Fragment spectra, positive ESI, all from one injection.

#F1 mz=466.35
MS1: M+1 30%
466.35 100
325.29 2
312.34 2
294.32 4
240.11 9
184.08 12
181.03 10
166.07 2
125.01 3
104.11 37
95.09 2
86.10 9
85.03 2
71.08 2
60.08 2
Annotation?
Tentative composition C27H48NO5+. This spectrum alone may not be enough to confirm it. RT 2.7 min.

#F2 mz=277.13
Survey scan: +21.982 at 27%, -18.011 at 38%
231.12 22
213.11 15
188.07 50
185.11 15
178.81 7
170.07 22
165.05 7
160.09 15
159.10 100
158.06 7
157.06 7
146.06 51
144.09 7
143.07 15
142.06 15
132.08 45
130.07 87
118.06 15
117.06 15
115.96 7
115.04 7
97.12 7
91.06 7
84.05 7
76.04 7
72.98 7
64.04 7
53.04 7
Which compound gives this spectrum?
Tentative composition C13H17N4O3+. This scan alone may not settle the call. RT 2.8 min.

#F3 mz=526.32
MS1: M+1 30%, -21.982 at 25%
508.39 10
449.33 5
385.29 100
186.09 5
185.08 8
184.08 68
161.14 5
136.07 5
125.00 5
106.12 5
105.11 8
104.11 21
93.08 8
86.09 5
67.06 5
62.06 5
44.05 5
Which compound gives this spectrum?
Tentative composition C24H49NO9P+. Confidence 0.54. RT 2.8 min.

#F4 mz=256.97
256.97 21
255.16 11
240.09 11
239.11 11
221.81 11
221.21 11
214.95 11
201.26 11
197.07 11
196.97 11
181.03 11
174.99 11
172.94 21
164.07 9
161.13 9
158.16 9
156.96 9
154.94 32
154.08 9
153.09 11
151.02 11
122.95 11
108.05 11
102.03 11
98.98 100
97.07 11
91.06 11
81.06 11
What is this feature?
Likely inorganic or metal-containing ion. This scan alone may not settle the call. Confidence 0.78. RT 3.0 min.

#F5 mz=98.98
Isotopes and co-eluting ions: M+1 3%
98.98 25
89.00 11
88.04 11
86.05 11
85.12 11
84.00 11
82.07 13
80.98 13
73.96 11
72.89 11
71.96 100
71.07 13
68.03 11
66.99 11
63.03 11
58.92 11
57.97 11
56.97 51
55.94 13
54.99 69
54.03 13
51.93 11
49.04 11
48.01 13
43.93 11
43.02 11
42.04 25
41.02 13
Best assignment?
Likely inorganic or metal-containing ion. This scan alone may not settle the call. Confidence 0.78. RT 3.0 min.

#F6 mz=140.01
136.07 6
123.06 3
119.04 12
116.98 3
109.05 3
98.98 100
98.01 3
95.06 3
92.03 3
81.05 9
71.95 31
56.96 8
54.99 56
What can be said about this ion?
Likely inorganic or metal-containing ion. Confidence 0.80. RT 3.0 min.

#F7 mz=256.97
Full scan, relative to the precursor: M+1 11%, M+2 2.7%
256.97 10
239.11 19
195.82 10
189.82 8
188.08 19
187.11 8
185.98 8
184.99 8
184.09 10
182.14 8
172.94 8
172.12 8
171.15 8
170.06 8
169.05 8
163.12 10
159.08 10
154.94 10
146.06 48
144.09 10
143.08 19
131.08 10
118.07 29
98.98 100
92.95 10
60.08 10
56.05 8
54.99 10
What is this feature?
Likely inorganic or metal-containing ion. This scan alone may not settle the call. Confidence 0.78. RT 3.0 min.

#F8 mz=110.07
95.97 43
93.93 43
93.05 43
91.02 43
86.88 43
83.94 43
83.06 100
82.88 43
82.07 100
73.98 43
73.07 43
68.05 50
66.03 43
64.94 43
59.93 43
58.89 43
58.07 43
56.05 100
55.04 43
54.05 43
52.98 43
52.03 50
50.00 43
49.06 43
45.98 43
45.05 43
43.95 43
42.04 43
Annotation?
Tentative composition C5H8N3+. This spectrum alone may not be enough to confirm it. RT 3.0 min.

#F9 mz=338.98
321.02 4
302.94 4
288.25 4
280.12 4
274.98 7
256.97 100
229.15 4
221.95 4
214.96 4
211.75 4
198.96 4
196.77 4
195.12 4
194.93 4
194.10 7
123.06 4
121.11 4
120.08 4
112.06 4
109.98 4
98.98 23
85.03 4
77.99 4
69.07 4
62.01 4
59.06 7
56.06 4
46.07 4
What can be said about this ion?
Likely inorganic or metal-containing ion. This scan alone may not settle the call. Confidence 0.78. RT 3.0 min.

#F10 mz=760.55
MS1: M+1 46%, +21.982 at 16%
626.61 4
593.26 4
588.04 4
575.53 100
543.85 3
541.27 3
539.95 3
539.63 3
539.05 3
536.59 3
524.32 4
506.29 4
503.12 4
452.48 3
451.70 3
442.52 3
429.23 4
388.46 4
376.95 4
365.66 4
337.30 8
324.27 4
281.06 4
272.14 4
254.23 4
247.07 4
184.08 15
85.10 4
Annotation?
Tentative composition C41H79NO9P+. Confidence 0.74. RT 3.0 min.

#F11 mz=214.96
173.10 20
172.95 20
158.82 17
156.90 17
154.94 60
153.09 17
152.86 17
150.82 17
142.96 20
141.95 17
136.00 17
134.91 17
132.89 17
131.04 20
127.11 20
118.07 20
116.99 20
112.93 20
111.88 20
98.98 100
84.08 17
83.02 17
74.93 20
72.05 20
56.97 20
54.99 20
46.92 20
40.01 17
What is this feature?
Likely inorganic or metal-containing ion. This scan alone may not settle the call. Confidence 0.78. RT 3.0 min.

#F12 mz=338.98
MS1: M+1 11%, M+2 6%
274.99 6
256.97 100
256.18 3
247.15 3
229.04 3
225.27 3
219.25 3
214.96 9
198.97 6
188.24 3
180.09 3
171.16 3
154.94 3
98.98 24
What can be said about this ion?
Likely inorganic or metal-containing ion. Confidence 0.80. RT 3.0 min.

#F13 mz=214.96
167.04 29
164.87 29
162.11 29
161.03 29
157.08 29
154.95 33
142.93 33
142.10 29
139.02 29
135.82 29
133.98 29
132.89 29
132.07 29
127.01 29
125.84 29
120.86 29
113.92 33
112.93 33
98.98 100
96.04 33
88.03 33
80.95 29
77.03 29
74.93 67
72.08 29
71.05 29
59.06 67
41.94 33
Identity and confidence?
Likely inorganic or metal-containing ion. This scan alone may not settle the call. Confidence 0.78. RT 3.0 min.

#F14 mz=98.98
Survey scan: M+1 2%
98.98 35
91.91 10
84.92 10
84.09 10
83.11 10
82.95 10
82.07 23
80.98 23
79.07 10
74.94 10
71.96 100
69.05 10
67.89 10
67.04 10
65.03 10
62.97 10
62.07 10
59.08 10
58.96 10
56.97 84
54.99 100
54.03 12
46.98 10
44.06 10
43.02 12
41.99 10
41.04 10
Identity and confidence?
Likely inorganic or metal-containing ion. This scan alone may not settle the call. Confidence 0.78. RT 3.0 min.

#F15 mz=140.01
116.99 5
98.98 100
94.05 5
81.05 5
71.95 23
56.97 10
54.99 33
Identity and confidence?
Likely inorganic or metal-containing ion. Confidence 0.80. RT 3.0 min.

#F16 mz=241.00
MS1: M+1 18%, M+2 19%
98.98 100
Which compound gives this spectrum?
Likely inorganic or metal-containing ion. Confidence 0.80. RT 3.1 min.

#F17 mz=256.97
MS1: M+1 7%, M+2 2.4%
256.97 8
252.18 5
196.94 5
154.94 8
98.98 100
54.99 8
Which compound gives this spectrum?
Likely inorganic or metal-containing ion. Confidence 0.80. RT 3.1 min.

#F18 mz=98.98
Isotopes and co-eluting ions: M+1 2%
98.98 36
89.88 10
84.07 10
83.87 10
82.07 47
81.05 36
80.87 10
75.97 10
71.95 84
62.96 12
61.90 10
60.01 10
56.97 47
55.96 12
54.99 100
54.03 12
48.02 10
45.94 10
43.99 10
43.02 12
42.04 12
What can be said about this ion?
Likely inorganic or metal-containing ion. Confidence 0.80. RT 3.1 min.

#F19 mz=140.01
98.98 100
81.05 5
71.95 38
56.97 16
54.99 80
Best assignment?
Likely inorganic or metal-containing ion. Confidence 0.80. RT 3.1 min.

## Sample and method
Sample origin: Homo sapiens
Acquired on: ABI Sciex 6600 TripleTOF
Material: breast cancer cells
Genotype: YEATS5 knockdown
Strain: MCF-7
Sample metadata: chromatography: Reversed phase; ACQUITY UPLC BEH Amide (100 x 2.1mm,1.7um); sample source: MCF-7 cell
Study: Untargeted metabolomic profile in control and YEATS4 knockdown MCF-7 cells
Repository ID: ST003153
